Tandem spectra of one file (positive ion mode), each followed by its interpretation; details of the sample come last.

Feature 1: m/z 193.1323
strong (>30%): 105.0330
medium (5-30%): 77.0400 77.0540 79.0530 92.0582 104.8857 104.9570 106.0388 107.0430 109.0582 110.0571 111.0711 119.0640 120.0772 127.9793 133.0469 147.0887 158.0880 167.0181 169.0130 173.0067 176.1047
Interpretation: Likely formula C11H16N2O ([M+H]+, ion C11H17N2O+). A better scan would help confirm this. Retention 185 s.
Annotated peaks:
105.0330 C7H5O+

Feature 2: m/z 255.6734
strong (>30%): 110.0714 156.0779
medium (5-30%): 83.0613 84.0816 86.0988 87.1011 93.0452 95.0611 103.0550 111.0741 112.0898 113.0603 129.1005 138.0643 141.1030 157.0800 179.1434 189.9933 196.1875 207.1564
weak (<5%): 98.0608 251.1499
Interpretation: Unassigned. Retention 189 s.

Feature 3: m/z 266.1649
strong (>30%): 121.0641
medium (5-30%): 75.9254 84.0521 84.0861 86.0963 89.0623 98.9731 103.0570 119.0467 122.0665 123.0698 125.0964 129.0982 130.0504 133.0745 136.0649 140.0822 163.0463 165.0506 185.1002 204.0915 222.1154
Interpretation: Small ions: 86.0963 C5H12N+. Retention 196 s.

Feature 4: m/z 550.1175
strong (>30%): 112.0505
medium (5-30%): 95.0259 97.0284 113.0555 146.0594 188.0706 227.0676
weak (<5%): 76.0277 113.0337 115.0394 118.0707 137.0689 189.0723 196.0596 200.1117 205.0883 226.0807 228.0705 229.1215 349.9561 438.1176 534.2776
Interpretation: Tentatively Nc1ccn(C2OC(COP(=O)(O)OC3C(O)C(CO)OC3n3ccc(=O)[nH]c3=O)C(O)C2O)c(=O)n1 or a related isomer (C18H24N5O13P, [M+H]+). Class: Pyrimidine nucleotides. Retention 200 s.
Structure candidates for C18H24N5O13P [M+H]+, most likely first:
Nc1ccn(C2OC(CO)C(OP(=O)(O)OCC3OC(n4ccc(=O)[nH]c4=O)C(O)C3O)C2O)c(=O)n1, p=30%
Nc1ccn(C2OC(COP(=O)(O)OC3C(CO)OC(n4ccc(=O)[nH]c4=O)C3O)C(O)C2O)c(=O)n1, p=29%
Nc1ccn(C2OC(COP(=O)(O)OC3C(O)C(CO)OC3n3ccc(=O)[nH]c3=O)C(O)C2O)c(=O)n1, p=5%
something else, p=36%
Annotated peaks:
97.0284 C5H5O2+
112.0505 C4H6N3O+
188.0706 C11H10NO2+
227.0676 C7H16O6P+

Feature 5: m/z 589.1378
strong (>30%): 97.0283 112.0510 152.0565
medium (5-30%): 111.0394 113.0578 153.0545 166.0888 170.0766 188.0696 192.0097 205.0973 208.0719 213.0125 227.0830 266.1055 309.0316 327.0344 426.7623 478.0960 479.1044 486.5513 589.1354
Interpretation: Likely formula C19H25N8O12P ([M+H]+, ion C19H26N8O12P+). Retention 203 s.
Structure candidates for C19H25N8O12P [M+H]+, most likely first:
Nc1ccn(C2OC(COP(=O)(O)OC3C(CO)OC(n4cnc5c(=O)[nH]c(N)nc54)C3O)C(O)C2O)c(=O)n1, p=30%
Nc1ccn(C2OC(COP(=O)(O)OC3C(O)C(CO)OC3n3cnc4c(=O)[nH]c(N)nc43)C(O)C2O)c(=O)n1, p=17%
Nc1ccn(C2OC(CO)C(OP(=O)(O)OCC3OC(n4cnc5c(=O)[nH]c(N)nc54)C(O)C3O)C2O)c(=O)n1, p=9%
Nc1ccn(C2OC(COP(=O)(O)OCC3OC(n4cnc5c(=O)[nH]c(N)nc54)C(O)C3O)C(O)C2O)c(=O)n1, p=4%
something else, p=40%
Annotated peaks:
97.0283 C5H5O2+
112.0510 C4H6N3O+
152.0565 C5H6N5O+
153.0545 C8H9O3+
170.0766 C3H12N3O5+
205.0973 C11H13N2O2+
208.0719 C9H10N3O3+
227.0830 C11H16O3P+
589.1354 precursor

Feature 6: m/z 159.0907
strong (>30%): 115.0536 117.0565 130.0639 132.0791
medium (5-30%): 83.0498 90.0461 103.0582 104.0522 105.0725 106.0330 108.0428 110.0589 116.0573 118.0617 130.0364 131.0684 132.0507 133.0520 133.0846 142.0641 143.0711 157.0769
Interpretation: Ion formula probably C10H11N2+. Possibly formed in the source. Retention 203 s.

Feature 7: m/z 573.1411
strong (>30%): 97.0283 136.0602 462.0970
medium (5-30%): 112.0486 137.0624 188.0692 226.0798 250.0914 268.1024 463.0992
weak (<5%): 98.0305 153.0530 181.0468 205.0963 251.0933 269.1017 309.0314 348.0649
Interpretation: Tentatively Nc1ccn(C2OC(CO)C(O)C2OP(=O)(O)OCC2OC(n3cnc4c(N)ncnc43)C(O)C2O)c(=O)n1 or a related isomer (C19H25N8O11P, [M+H]+). Retention 208 s.
Structure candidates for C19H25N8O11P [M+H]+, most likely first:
Nc1ccn(C2OC(COP(=O)(O)OC3C(CO)OC(n4cnc5c(N)ncnc54)C3O)C(O)C2O)c(=O)n1, p=17%
Nc1ccn(C2OC(COP(=O)(O)OC3C(O)C(CO)OC3n3cnc4c(N)ncnc43)C(O)C2O)c(=O)n1, p=15%
Nc1ccn(C2OC(CO)C(O)C2OP(=O)(O)OCC2OC(n3cnc4c(N)ncnc43)C(O)C2O)c(=O)n1, p=13%
CpA, Nc1ccn(C2OC(CO)C(OP(=O)(O)OCC3OC(n4cnc5c(N)ncnc54)C(O)C3O)C2O)c(=O)n1, p=5%
something else, p=50%
Annotated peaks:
97.0283 C5H5O2+
136.0602 C4H10NO4+

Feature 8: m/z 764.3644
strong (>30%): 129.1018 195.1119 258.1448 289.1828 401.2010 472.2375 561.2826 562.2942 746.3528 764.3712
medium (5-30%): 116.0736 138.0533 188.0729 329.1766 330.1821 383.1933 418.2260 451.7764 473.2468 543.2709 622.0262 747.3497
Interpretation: Mass differences fit H2O to 746.3528, C8H13NO5 to 561.2826. Retention 210 s.

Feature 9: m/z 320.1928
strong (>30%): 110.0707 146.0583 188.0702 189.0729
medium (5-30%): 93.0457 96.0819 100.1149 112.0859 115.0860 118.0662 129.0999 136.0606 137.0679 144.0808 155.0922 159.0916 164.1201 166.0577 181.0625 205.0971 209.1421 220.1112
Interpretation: Small ions: 155.0922 C6H11N4O+, 115.0860 C5H11N2O+, 112.0859 C5H10N3+, 110.0707 C5H8N3+. Retention 210 s.

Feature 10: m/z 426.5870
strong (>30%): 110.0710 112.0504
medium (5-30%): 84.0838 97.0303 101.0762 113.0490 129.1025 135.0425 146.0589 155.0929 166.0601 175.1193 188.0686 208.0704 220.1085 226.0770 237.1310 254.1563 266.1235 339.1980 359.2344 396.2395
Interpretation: Small ions: 110.0710 C5H8N3+. Retention 210 s.

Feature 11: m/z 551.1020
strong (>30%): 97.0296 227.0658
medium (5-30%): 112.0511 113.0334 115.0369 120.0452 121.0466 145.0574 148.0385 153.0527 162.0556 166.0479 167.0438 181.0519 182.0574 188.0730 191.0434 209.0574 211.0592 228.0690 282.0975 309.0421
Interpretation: Likely formula C18H23N4O14P ([M+H]+, ion C18H24N4O14P+). Retention 211 s.
Structure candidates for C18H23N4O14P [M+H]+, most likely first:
Uridylyl-(3',5')-uridine, O=c1ccn(C2OC(COP(=O)(O)OC3C(CO)OC(n4ccc(=O)[nH]c4=O)C3O)C(O)C2O)c(=O)[nH]1, p=39%
O=c1ccn(C2OC(COP(=O)(O)OC3C(O)C(CO)OC3n3ccc(=O)[nH]c3=O)C(O)C2O)c(=O)[nH]1, p=13%
O=c1ccn(C2OC(COP(=O)(O)OCC3OC(n4ccc(=O)[nH]c4=O)C(O)C3O)C(O)C2O)c(=O)[nH]1, p=9%
something else, p=39%
Annotated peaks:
112.0511 C4H6N3O+
120.0452 C7H6NO+
148.0385 C8H6NO2+
162.0556 C9H8NO2+
182.0574 C5H13NO4P+
191.0434 C2H12N2O6P+
227.0658 C9H11N2O5+
282.0975 C13H16NO6+

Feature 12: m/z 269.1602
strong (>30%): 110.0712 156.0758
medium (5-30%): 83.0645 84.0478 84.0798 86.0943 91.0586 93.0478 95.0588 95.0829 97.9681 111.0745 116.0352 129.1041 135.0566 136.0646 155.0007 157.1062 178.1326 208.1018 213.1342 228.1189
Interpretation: Likely formula C12H20N4O3 ([M+H]+, ion C12H21N4O3+). Class: Carboxylic acids and derivatives. Retention 213 s.
Annotated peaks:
84.0798 C5H10N+
110.0712 C5H8N3+
156.0758 C6H10N3O2+
213.1342 C9H17N4O2+

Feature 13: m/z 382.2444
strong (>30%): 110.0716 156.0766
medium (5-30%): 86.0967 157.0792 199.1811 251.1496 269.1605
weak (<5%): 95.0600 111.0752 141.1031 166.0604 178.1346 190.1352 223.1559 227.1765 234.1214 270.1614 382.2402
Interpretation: Tentatively CCC(C)C(NC(=O)C(N)CC(C)C)C(=O)NC(Cc1cnc[nH]1)C(=O)O or a related isomer (C18H31N5O4, [M+H]+). Retention 213 s.
Annotated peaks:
86.0967 C5H12N+
110.0716 C5H8N3+
156.0766 C6H10N3O2+
166.0604 C7H8N3O2+
199.1811 C11H23N2O+
251.1496 C12H19N4O2+
269.1605 C12H21N4O3+
382.2402 precursor

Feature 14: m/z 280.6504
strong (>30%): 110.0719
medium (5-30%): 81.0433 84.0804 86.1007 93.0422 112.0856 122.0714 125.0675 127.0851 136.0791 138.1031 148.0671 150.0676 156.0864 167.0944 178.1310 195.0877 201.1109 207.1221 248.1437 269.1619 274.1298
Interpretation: Not annotated. Retention 217 s.

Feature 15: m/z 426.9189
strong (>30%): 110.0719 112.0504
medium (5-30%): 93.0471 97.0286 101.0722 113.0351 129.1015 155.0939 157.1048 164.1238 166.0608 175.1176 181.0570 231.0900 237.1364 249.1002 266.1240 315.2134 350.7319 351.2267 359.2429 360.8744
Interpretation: Small ions: 97.0286 C5H5O2+. Retention 218 s.

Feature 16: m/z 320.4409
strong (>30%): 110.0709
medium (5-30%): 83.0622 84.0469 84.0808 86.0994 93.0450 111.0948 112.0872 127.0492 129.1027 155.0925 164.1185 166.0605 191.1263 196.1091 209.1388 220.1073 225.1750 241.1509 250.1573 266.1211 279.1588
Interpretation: Small ions: 110.0709 C5H8N3+, 93.0450 C5H5N2+, 84.0808 C5H10N+. Retention 219 s.

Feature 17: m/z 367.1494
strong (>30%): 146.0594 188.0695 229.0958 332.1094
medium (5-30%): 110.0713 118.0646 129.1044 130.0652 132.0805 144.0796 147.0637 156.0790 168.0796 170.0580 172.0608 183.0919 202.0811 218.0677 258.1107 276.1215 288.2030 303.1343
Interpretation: [M+H]+ of C17H22N2O7; best candidate, uncertain: 1-beta-D-Glucopyranosyl-L-tryptophan, NC(Cc1cn(C2OC(CO)C(O)C(O)C2O)c2ccccc12)C(=O)O. Retention 219 s.
Structure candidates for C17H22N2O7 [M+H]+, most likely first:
1-beta-D-Glucopyranosyl-L-tryptophan, NC(Cc1cn(C2OC(CO)C(O)C(O)C2O)c2ccccc12)C(=O)O, p=69%
Tryptophan 2-C-mannoside, NC(Cc1c(C2OC(CO)C(O)C(O)C2O)[nH]c2ccccc12)C(=O)O, p=9%
something else, p=22%
Annotated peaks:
118.0646 C8H8N+
130.0652 C9H8N+
132.0805 C9H10N+
146.0594 C9H8NO+
170.0580 C8H10O4+•
172.0608 C7H10NO4+
183.0919 C12H11N2+
188.0695 C11H10NO2+
218.0677 C11H10N2O3+•
229.0958 C13H13N2O2+
258.1107 C12H18O6+•
276.1215 C15H18NO4+
303.1343 C16H19N2O4+

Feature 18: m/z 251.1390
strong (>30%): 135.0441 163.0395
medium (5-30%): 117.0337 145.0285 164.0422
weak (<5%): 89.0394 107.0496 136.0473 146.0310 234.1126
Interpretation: [M+H]+ of C13H18N2O3, probably Caffeoyl putrescin, NCCCCNC(=O)C=Cc1ccc(O)c(O)c1. Class: Cinnamic acids and derivatives. Retention 222 s.
Structure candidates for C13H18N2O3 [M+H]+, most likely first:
Caffeoyl putrescin, NCCCCNC(=O)C=Cc1ccc(O)c(O)c1, p=88%
something else, p=12%
Annotated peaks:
89.0394 C7H5+
117.0337 C8H5O+
135.0441 C8H7O2+ (piece *C=Cc1ccc(O)c(O)c1)
163.0395 C9H7O3+ caffeoyl acylium

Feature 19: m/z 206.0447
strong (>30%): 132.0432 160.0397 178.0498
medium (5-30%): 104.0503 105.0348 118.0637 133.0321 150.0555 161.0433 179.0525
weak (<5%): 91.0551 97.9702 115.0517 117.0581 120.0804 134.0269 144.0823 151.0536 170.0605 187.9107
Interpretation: [M+H]+ of C10H7NO4, probably xanthurenic acid, O=C(O)c1cc(O)c2cccc(O)c2n1. A better scan would help confirm this. Retention 224 s.
Structure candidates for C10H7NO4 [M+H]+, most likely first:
xanthurenic acid, O=C(O)c1cc(O)c2cccc(O)c2n1, p=70%
something else, p=30%
Annotated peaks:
104.0503 C7H6N+
150.0555 C8H8NO2+
160.0397 C9H6NO2+
178.0498 C9H8NO3+

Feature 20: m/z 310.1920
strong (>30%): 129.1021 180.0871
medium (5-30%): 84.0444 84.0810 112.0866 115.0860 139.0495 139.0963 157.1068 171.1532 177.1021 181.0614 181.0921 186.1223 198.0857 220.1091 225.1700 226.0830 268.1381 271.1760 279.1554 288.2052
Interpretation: Small ions: 115.0860 C5H11N2O+, 112.0866 C5H10N3+, 84.0810 C5H10N+, 84.0444 C4H6NO+. Retention 225 s.

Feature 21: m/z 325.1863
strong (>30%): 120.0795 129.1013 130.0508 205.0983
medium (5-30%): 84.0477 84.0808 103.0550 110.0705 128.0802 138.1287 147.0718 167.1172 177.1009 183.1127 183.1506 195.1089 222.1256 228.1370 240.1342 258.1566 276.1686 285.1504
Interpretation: Small ions: 110.0705 C5H8N3+, 103.0550 C8H7+, 84.0808 C5H10N+. Retention 226 s.

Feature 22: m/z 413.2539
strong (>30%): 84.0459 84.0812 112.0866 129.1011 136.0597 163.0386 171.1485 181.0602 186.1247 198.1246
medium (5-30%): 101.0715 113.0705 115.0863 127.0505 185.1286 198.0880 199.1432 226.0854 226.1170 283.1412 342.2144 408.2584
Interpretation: Small ions: 115.0863 C5H11N2O+, 113.0705 C5H9N2O+, 112.0866 C5H10N3+, 101.0715 C4H9N2O+, 84.0812 C5H10N+. Retention 227 s.

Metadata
Sample origin: Solanum tuberosum
Mass spectrometer: maXis Impact
Sample: treatment: Steamed; strain: Russet Burbank; method: C18 reversed-phase, positive polarity, maXis Impact; flesh color: White; material: potato tuber
Title: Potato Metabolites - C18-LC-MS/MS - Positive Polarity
